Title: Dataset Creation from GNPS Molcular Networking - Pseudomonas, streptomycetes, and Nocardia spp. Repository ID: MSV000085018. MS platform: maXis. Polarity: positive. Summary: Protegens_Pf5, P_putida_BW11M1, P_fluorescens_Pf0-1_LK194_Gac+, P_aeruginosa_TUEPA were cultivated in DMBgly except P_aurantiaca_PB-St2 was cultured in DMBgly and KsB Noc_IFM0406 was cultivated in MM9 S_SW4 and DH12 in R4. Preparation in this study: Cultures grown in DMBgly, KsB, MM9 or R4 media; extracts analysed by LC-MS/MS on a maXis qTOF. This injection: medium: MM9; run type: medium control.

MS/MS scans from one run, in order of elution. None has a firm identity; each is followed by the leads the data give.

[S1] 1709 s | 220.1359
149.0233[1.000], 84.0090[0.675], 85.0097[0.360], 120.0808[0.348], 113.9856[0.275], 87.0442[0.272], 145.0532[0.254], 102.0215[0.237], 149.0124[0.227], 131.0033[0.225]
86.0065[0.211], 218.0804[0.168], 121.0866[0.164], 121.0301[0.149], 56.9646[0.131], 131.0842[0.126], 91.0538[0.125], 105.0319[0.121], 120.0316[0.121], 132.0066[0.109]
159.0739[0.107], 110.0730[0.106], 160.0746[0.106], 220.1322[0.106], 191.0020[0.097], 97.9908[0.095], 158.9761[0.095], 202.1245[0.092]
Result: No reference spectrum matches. Formula: undetermined. By mass alone: 87.0442 C4H7O2+.

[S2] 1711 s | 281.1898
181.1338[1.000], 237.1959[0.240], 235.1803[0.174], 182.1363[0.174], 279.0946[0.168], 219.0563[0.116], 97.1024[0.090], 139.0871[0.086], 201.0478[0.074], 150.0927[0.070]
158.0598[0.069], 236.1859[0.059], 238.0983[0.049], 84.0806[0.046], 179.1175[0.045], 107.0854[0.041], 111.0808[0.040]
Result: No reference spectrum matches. Tentative formulas, best first: C15H25N2O3+ (score 0.12, explains 48%).

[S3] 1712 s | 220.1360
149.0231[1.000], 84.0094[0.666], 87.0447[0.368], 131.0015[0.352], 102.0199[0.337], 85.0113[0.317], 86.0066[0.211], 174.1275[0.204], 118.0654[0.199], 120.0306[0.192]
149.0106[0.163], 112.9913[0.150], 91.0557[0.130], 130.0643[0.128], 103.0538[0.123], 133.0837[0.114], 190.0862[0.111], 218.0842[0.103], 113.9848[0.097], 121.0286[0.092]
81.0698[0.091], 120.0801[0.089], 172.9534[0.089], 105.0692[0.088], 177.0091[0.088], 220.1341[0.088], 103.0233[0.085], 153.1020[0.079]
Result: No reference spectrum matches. Formula: undetermined. Precursor loses CH2O2 to 174.1275. By mass alone: 87.0447 C4H7O2+.

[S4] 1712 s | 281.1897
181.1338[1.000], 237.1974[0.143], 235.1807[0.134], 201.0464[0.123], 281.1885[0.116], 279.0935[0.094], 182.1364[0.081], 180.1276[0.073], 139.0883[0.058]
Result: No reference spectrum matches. Tentative formulas, best first: C15H25N2O3+ (score 0.09, explains 39%). Precursor loses CO2 to 237.1974, CH2O2 to 235.1807.

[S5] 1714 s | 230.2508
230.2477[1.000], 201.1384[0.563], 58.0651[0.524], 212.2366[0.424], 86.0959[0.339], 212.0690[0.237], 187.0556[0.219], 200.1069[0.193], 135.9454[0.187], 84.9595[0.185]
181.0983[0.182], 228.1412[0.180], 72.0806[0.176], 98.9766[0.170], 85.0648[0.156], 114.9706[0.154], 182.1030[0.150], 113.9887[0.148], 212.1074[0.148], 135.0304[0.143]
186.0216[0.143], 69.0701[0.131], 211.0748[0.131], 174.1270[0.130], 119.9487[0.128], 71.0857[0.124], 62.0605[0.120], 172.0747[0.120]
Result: Best ion formula, uncertain: C14H32NO+. Much of the strong signal is not assigned to this ion.

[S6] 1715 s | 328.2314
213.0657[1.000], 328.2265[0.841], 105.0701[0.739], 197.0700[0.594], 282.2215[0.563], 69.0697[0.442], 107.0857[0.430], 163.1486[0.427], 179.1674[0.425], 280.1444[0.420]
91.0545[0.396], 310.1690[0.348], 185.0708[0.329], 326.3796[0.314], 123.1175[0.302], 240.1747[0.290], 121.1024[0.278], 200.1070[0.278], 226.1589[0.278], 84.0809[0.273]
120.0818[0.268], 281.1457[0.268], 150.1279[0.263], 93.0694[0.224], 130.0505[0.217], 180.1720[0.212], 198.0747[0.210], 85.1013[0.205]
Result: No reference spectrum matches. Formula: undetermined. By mass alone: 163.1486 C12H19+, 150.1279 C10H16N+, 123.1175 C9H15+, 107.0857 C8H11+, 105.0701 C8H9+, 93.0694 C7H9+, 91.0545 C7H7+, 85.1013 C6H13+, 84.0809 C5H10N+, 69.0697 C5H9+. Possible markers: 91.0545 (benzyl or tropylium), 84.0809 (lysine or pipecolate immonium).

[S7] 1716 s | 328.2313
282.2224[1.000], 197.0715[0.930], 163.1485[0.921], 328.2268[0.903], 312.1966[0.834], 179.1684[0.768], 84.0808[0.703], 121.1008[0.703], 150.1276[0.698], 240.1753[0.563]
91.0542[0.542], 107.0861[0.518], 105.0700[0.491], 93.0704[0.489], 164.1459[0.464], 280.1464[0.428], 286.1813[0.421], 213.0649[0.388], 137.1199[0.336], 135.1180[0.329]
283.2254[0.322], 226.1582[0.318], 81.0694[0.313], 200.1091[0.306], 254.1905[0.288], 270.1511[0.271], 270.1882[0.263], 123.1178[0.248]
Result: Best ion formula, uncertain: C21H30NO2+.
Fragment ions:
  81.0694 = C6H9+
  84.0808 = C5H10N+
  91.0542 = C7H7+
  93.0704 = C7H9+
  105.0700 = C8H9+
  107.0861 = C8H11+
  121.1008 = C9H13+
  123.1178 = C9H15+
  150.1276 = C10H16N+
  163.1485 = C12H19+
  240.1753 = C17H22N+ loss of C4H8O2
  254.1905 = C18H24N+ loss of C3H6O2
  282.2224 = C20H28N+ loss of CH2O2
  286.1813 = C18H24NO2+ loss of C3H6
  312.1966 = C20H26NO2+ loss of CH4
  328.2268 = C21H30NO2+ (precursor)

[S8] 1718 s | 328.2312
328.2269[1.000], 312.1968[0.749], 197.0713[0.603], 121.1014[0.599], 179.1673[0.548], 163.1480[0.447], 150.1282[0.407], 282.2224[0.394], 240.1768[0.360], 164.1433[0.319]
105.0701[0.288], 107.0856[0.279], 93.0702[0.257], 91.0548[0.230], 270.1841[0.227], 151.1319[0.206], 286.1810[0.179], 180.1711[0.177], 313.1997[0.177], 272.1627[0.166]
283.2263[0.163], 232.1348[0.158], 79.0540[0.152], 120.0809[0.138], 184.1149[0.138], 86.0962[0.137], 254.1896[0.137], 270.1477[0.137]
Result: Best ion formula, uncertain: C21H30NO2+.
Fragment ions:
  79.0540 = C6H7+
  86.0962 = C5H12N+
  91.0548 = C7H7+
  93.0702 = C7H9+
  105.0701 = C8H9+
  107.0856 = C8H11+
  120.0809 = C8H10N+
  121.1014 = C9H13+
  150.1282 = C10H16N+
  163.1480 = C12H19+
  164.1433 = C11H18N+
  254.1896 = C18H24N+ loss of C3H6O2
  282.2224 = C20H28N+ loss of CH2O2
  286.1810 = C18H24NO2+ loss of C3H6
  312.1968 = C20H26NO2+ loss of CH4
  328.2269 = C21H30NO2+ (precursor)

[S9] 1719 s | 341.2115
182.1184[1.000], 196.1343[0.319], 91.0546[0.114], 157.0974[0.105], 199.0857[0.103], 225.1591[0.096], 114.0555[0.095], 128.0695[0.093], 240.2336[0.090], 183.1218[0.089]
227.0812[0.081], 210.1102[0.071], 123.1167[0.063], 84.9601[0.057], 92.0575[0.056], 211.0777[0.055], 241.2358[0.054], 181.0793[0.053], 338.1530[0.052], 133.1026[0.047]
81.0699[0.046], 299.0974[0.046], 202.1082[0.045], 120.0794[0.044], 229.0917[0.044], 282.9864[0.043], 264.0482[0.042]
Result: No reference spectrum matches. Formula: undetermined. By mass alone: 123.1167 C9H15+, 114.0555 C5H8NO2+, 91.0546 C7H7+.

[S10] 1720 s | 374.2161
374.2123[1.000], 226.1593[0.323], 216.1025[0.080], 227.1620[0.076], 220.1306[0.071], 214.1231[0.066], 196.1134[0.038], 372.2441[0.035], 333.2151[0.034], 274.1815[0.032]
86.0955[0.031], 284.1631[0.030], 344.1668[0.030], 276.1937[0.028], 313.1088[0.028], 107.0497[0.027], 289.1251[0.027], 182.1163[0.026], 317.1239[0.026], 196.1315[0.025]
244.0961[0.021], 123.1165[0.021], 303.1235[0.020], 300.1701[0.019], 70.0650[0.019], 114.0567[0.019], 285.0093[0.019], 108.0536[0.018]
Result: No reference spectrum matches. Formula: undetermined. By mass alone: 123.1165 C9H15+, 107.0497 C7H7O+, 70.0650 C4H8N+.

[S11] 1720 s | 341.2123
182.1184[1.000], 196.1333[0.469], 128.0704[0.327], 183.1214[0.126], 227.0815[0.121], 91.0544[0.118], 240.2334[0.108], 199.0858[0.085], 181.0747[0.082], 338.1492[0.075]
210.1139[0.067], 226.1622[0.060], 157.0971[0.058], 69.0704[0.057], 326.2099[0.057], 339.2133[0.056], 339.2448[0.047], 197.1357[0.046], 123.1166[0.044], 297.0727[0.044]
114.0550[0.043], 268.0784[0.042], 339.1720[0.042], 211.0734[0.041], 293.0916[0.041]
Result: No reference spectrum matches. Formula: undetermined. By mass alone: 128.0704 C6H10NO2+, 91.0544 C7H7+, 69.0704 C5H9+.

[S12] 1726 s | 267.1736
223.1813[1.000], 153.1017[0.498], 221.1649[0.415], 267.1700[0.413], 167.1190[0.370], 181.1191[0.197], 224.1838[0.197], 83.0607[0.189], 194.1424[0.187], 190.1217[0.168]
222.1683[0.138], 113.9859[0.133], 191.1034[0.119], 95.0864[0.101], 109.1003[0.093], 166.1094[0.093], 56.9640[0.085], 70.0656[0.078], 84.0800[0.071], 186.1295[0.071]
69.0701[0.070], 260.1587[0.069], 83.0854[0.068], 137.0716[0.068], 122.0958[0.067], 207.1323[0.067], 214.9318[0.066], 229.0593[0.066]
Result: Best ion formula, uncertain: C14H23N2O3+.
Fragment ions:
  69.0701 = C5H9+
  70.0656 = C4H8N+
  83.0607 = C4H7N2+
  83.0854 = C6H11+
  84.0800 = C5H10N+
  95.0864 = C7H11+
  109.1003 = C8H13+
  122.0958 = C8H12N+
  137.0716 = C7H9N2O+
  153.1017 = C8H13N2O+
  167.1190 = C9H15N2O+
  194.1424 = C11H18N2O+•
  221.1649 = C13H21N2O+ loss of CH2O2
  223.1813 = C13H23N2O+ loss of CO2
  267.1700 = C14H23N2O3+ (precursor)

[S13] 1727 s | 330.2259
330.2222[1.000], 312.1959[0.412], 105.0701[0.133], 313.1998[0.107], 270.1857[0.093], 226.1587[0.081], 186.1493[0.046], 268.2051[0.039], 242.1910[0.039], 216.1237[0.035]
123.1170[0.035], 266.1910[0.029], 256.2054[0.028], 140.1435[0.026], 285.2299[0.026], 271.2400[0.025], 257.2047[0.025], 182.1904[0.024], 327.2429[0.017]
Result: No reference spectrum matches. Formula: undetermined. By mass alone: 140.1435 C9H18N+, 123.1170 C9H15+, 105.0701 C8H9+.

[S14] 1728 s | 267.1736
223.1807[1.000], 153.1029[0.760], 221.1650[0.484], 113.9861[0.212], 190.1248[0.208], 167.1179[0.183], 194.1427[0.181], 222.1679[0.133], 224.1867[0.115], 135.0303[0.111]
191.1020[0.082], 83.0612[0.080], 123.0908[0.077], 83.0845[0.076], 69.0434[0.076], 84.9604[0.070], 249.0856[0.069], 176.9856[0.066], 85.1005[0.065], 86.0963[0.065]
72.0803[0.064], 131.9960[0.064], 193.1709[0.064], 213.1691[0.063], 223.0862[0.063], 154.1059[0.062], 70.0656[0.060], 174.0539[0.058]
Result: Best ion formula, uncertain: C14H23N2O3+.
Fragment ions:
  70.0656 = C4H8N+
  72.0803 = C4H10N+
  83.0612 = C4H7N2+
  85.1005 = C6H13+
  86.0963 = C5H12N+
  153.1029 = C8H13N2O+
  167.1179 = C9H15N2O+
  193.1709 = C12H21N2+ loss of C2H2O3
  221.1650 = C13H21N2O+ loss of CH2O2
  223.1807 = C13H23N2O+ loss of CO2

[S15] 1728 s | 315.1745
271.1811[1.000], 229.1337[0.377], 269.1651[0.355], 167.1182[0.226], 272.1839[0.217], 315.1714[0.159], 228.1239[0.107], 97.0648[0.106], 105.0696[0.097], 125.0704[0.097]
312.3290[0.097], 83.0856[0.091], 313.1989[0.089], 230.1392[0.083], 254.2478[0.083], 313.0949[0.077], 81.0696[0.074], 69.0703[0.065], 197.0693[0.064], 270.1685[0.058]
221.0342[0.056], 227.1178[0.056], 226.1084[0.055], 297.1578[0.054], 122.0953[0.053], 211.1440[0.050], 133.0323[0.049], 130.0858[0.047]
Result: Best ion formula, uncertain: C18H23N2O3+.
Fragment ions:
  69.0703 = C5H9+
  81.0696 = C6H9+
  83.0856 = C6H11+
  97.0648 = C6H9O+
  105.0696 = C8H9+
  125.0704 = C6H9N2O+
  130.0858 = C6H12NO2+
  167.1182 = C9H15N2O+
  211.1440 = C11H19N2O2+
  227.1178 = C14H15N2O+ loss of C4H8O2
  229.1337 = C14H17N2O+ loss of C4H6O2
  269.1651 = C17H21N2O+ loss of CH2O2
  271.1811 = C17H23N2O+ loss of CO2
  315.1714 = C18H23N2O3+ (precursor)

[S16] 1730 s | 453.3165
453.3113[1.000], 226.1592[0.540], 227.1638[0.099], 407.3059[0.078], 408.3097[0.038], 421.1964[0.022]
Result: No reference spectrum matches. Tentative formulas, best first: C28H41N2O3+ (score 0.20, explains 62%). Precursor loses CH2O2 to 407.3059.

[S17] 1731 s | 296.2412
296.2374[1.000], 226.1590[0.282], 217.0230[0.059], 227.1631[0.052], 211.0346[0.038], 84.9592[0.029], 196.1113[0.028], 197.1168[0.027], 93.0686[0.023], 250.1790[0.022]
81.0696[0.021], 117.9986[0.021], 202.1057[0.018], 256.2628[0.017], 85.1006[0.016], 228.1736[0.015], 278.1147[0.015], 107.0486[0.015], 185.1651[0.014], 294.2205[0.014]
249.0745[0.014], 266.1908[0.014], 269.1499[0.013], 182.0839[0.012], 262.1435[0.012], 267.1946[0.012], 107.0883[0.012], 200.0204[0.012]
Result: Best ion formula, uncertain: C21H30N+. A better scan would help confirm this.
Fragment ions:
  81.0696 = C6H9+
  85.1006 = C6H13+
  196.1113 = C14H14N+
  226.1590 = C16H20N+ loss of C5H10
  266.1908 = C19H24N+ loss of C2H6
  296.2374 = C21H30N+ (precursor)

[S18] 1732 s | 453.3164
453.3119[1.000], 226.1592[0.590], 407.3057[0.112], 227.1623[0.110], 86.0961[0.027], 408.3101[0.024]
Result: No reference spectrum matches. Tentative formulas, best first: C28H41N2O3+ (score 0.16, explains 63%). Precursor loses CH2O2 to 407.3057.

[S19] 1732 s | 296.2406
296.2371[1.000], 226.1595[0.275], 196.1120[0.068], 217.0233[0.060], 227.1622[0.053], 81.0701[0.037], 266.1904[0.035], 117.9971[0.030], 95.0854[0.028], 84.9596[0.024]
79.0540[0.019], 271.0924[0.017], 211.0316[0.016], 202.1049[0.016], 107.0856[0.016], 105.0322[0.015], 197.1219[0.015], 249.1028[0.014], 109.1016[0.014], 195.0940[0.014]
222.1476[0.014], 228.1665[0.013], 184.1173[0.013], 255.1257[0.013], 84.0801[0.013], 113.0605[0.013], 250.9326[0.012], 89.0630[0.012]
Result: Best ion formula, uncertain: C21H30N+.
Fragment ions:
  79.0540 = C6H7+
  81.0701 = C6H9+
  84.0801 = C5H10N+
  95.0854 = C7H11+
  107.0856 = C8H11+
  109.1016 = C8H13+
  196.1120 = C14H14N+
  226.1595 = C16H20N+ loss of C5H10
  266.1904 = C19H24N+ loss of C2H6
  296.2371 = C21H30N+ (precursor)
